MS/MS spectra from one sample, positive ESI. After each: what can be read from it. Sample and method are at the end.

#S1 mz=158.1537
moz:57.0708 ab:9.8 id:C4H9+
moz:92.0115 ab:1.5
moz:97.0080 ab:10.9
moz:102.0916 ab:32.8 id:C5H12NO+
moz:106.9920 ab:4.0
moz:116.1069 ab:1.6 id:C6H14NO+
moz:125.0025 ab:24.2
moz:151.1063 ab:1.0
moz:158.1537 ab:100.0 id:precursor
Ion C9H20NO+, likely [M+H]+ of C9H19NO; structure open. tR 23.2 min.

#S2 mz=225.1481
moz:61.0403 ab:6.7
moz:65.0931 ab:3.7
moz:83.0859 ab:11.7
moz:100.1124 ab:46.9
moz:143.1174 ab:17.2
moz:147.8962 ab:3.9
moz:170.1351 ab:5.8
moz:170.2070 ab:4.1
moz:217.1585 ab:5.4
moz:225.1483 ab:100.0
Tentative composition C13H21O3+. This spectrum alone may not be enough to confirm it. tR 23.2 min.

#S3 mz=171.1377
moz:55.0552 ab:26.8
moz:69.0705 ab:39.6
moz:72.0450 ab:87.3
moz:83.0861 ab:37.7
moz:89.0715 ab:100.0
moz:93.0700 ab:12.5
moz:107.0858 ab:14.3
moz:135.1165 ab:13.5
Ion C10H19O2+, likely [M+H]+ of C10H18O2; structure open. tR 23.2 min.

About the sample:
Acquired on: Q Exactive
Method: iterative inclusion list acquisition
Material: sewage sludge
Dataset: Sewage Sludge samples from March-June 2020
